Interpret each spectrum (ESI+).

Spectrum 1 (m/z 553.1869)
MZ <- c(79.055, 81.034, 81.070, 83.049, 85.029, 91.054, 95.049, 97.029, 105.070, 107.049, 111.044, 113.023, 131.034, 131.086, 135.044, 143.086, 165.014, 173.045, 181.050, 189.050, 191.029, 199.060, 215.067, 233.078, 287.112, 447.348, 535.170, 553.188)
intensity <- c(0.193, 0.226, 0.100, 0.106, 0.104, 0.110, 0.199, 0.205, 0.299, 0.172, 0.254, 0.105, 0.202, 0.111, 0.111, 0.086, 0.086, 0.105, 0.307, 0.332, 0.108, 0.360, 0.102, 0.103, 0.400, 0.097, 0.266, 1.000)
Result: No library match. No confident formula. Low-mass fragments fit 143.086 C11H11+, 131.086 C10H11+, 131.034 C5H7O4+, 113.023 C5H5O3+, 111.044 C6H7O2+, 107.049 C7H7O+, 105.070 C8H9+, 97.029 C5H5O2+, 95.049 C6H7O+, 91.054 C7H7+, 85.029 C4H5O2+, 83.049 C5H7O+, 81.070 C6H9+, 81.034 C5H5O+, 79.055 C6H7+. Eluted at 2.2 min.

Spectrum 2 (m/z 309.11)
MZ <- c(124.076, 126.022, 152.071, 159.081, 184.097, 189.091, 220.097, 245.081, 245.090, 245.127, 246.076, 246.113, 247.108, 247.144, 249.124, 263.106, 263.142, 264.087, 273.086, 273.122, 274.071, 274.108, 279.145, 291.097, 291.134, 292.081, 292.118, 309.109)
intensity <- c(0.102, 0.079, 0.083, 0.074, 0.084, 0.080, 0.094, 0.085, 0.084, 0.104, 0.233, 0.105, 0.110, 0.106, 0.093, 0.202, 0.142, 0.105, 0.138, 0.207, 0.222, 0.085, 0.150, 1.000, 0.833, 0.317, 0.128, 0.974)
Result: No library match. No confident formula. Low-mass fragments fit 152.071 C8H10NO2+, 124.076 C7H10NO+. Eluted at 2.2 min.

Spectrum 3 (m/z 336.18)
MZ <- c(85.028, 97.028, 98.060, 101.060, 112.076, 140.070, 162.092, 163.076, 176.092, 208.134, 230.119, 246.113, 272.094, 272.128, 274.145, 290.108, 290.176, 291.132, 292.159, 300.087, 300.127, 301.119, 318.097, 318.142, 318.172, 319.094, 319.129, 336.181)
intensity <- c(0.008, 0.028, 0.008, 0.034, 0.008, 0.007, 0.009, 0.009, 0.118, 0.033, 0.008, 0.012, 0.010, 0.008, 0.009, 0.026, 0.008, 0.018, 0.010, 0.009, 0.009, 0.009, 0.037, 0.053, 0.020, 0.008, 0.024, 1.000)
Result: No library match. No confident formula. Low-mass fragments fit 140.070 C7H10NO2+, 112.076 C6H10NO+, 101.060 C5H9O2+, 98.060 C5H8NO+, 97.028 C5H5O2+, 85.028 C4H5O2+. Eluted at 2.2 min.

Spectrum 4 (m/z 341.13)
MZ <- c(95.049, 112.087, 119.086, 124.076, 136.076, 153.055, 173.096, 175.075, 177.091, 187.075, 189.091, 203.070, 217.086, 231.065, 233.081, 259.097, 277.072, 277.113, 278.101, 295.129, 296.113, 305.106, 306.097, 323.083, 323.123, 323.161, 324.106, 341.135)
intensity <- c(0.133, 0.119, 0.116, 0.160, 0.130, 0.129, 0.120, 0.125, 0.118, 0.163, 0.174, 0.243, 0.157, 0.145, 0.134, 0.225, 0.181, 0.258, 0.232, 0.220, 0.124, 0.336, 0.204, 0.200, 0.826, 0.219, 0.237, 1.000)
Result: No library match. No confident formula. Low-mass fragments fit 153.055 C8H9O3+, 136.076 C8H10NO+, 124.076 C7H10NO+, 119.086 C9H11+, 112.087 C5H10N3+, 95.049 C6H7O+. Eluted at 2.1 min.

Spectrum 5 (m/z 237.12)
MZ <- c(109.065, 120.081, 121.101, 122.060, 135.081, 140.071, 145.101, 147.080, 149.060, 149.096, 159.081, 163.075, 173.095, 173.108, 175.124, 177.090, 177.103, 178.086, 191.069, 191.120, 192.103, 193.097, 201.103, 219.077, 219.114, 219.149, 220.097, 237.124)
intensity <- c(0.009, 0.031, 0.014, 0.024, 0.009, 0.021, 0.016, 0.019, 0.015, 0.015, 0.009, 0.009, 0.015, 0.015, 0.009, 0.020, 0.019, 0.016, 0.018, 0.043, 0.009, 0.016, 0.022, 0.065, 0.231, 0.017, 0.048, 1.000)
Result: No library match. No confident formula. Low-mass fragments fit 140.071 C7H10NO2+. Eluted at 2.0 min.

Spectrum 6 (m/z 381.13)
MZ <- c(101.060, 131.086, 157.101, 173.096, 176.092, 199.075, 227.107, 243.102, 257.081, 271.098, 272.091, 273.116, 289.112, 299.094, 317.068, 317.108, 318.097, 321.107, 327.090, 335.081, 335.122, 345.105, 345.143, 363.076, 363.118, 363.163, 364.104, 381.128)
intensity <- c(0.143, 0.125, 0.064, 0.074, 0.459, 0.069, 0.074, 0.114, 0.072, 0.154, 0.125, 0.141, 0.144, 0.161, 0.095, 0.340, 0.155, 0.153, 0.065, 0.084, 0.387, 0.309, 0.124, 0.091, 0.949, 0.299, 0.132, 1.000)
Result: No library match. No confident formula. Low-mass fragments fit 131.086 C10H11+, 101.060 C5H9O2+. Eluted at 2.2 min.

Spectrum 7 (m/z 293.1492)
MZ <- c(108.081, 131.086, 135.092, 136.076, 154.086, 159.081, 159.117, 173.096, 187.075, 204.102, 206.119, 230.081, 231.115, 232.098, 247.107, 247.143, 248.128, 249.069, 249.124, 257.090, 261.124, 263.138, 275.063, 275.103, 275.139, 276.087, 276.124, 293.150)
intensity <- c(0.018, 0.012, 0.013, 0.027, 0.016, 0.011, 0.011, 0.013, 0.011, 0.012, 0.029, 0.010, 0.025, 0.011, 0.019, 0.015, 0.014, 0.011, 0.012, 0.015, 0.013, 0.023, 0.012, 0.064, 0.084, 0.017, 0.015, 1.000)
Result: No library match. No confident formula. Low-mass fragments fit 159.117 C12H15+, 154.086 C8H12NO2+, 136.076 C8H10NO+, 135.092 C8H11N2+, 131.086 C10H11+, 108.081 C7H10N+. Eluted at 2.3 min.

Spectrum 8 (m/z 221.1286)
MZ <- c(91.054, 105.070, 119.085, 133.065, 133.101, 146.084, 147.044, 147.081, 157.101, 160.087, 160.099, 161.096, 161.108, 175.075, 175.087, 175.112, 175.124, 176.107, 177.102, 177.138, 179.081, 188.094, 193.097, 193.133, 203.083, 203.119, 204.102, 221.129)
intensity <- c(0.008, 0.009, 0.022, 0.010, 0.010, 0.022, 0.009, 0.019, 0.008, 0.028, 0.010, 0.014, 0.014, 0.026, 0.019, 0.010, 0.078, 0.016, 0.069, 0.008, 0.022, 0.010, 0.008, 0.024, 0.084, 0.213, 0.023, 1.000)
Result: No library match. No confident formula. Low-mass fragments fit 161.108 C10H13N2+, 160.087 C9H10N3+, 119.085 C9H11+. Eluted at 2.2 min.

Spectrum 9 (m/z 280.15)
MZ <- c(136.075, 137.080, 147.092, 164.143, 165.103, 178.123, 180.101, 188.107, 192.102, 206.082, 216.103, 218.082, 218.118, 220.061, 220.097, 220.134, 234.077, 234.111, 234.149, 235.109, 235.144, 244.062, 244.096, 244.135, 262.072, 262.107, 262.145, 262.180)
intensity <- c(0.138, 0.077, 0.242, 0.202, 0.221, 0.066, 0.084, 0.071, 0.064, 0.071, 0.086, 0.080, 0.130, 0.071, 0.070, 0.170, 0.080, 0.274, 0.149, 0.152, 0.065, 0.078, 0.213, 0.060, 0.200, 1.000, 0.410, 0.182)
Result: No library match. No confident formula. Low-mass fragments fit 165.103 C9H13N2O+, 164.143 C11H18N+. Eluted at 2.1 min.

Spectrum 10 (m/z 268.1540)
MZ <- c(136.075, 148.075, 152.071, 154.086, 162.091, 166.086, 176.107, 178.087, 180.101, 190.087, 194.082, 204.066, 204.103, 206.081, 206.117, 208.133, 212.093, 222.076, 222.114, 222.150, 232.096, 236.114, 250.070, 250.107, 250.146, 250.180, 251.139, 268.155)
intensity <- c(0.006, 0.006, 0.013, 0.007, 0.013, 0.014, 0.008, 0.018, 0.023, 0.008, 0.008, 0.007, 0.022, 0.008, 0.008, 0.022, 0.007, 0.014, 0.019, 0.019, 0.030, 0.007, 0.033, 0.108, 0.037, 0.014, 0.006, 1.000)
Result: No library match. No confident formula. Low-mass fragments fit 154.086 C8H12NO2+, 152.071 C8H10NO2+. Eluted at 2.1 min.

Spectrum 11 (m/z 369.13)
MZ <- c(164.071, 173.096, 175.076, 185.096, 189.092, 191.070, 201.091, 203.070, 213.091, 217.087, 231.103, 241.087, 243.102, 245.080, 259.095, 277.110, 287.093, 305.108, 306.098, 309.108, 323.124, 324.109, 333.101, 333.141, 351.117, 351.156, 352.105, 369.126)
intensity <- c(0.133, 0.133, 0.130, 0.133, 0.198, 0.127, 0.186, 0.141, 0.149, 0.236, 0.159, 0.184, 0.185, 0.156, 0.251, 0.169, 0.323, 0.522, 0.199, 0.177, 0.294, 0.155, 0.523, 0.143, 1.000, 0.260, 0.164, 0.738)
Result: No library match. No confident formula. Eluted at 2.2 min.

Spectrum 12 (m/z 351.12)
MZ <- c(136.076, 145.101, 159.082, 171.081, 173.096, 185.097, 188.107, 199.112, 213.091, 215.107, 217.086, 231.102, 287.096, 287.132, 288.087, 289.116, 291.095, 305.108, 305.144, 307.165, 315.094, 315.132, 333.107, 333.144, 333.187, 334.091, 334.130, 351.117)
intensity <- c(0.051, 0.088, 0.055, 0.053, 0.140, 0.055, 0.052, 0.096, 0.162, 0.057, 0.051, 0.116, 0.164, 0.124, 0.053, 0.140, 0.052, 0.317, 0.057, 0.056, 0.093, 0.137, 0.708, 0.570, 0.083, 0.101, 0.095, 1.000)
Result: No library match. No confident formula. Low-mass fragments fit 136.076 C8H10NO+. Eluted at 2.2 min.

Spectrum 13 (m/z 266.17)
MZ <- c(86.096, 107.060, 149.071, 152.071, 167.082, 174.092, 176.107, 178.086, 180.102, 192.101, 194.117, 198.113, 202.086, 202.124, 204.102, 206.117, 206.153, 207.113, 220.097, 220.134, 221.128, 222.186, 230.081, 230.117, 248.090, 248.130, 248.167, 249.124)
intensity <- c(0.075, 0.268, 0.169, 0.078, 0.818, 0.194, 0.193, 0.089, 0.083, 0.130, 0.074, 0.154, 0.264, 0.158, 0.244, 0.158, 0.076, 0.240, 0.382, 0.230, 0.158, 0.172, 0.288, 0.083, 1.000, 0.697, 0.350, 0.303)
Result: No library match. No confident formula. Low-mass fragments fit 107.060 C6H7N2+, 86.096 C5H12N+. Eluted at 2.2 min.

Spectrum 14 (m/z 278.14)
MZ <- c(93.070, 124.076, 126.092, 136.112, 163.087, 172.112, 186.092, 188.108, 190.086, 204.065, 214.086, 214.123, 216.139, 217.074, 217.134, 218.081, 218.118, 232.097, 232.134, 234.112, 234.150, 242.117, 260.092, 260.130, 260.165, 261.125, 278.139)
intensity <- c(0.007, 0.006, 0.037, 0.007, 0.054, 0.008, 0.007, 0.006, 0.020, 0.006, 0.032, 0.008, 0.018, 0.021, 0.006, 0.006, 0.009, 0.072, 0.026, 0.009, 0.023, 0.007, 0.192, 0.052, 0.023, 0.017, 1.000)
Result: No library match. No confident formula. Low-mass fragments fit 126.092 C7H12NO+. Eluted at 2.1 min.

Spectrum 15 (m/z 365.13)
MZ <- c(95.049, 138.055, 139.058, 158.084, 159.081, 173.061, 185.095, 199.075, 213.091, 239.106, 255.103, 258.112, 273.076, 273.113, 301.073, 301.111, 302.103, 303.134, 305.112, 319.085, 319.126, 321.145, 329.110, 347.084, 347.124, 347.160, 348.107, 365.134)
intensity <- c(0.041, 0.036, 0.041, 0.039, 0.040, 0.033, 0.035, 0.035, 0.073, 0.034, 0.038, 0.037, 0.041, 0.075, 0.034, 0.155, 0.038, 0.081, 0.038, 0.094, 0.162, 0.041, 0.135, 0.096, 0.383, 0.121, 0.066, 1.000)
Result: Reads as metal adduct ion. (p = 0.64). Eluted at 2.1 min.

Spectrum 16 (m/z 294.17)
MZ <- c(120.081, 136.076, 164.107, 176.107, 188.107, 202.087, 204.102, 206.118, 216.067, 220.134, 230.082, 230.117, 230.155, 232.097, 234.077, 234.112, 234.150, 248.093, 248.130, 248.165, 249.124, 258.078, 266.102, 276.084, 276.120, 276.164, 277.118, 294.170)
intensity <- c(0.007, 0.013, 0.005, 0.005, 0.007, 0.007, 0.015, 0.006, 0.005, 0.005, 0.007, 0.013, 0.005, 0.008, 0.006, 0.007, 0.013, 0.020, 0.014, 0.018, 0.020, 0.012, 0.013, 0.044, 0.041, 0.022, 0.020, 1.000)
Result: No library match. No confident formula. Low-mass fragments fit 164.107 C10H14NO+, 136.076 C8H10NO+, 120.081 C8H10N+. Eluted at 2.3 min.

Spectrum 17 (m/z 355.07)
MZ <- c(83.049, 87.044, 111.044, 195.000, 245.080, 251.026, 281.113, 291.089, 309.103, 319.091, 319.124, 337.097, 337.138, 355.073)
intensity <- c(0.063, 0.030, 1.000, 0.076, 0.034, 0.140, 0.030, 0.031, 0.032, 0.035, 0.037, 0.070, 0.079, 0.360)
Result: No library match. No confident formula. Low-mass fragments fit 111.044 C6H7O2+, 83.049 C5H7O+. Eluted at 2.1 min.

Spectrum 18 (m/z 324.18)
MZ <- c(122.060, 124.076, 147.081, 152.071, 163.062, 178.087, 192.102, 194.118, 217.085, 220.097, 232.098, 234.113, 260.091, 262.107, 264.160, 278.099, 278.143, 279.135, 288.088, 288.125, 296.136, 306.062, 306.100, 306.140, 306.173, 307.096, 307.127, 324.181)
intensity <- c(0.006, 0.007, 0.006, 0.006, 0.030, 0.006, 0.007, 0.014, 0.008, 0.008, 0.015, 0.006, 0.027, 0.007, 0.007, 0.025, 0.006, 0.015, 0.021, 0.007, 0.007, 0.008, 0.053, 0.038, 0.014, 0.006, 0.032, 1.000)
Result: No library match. No confident formula. Low-mass fragments fit 152.071 C8H10NO2+, 124.076 C7H10NO+, 122.060 C7H8NO+. Eluted at 2.1 min.

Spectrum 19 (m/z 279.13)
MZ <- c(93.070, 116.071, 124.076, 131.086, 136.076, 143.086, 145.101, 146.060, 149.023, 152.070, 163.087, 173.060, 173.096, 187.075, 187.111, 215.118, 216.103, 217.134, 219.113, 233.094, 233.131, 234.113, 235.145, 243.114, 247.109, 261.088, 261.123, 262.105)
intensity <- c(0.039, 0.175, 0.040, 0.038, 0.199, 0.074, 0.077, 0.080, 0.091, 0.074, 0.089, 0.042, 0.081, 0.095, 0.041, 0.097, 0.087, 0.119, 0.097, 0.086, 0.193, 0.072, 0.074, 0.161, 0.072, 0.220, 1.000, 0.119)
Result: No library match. No confident formula. Low-mass fragments fit 152.070 C8H10NO2+, 136.076 C8H10NO+, 116.071 C5H10NO2+. Eluted at 2.1 min.

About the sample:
Source given for the study: environmental samples
Mass spectrometer: Q Exactive
Preparation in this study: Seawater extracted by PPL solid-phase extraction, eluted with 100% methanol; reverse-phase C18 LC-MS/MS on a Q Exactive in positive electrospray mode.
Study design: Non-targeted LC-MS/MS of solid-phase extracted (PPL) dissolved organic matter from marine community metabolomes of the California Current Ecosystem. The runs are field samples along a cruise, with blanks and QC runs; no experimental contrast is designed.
Latitude and longitude as deposited: 34.85 N, 121.46 W
Material: seawater dissolved organic matter
Method: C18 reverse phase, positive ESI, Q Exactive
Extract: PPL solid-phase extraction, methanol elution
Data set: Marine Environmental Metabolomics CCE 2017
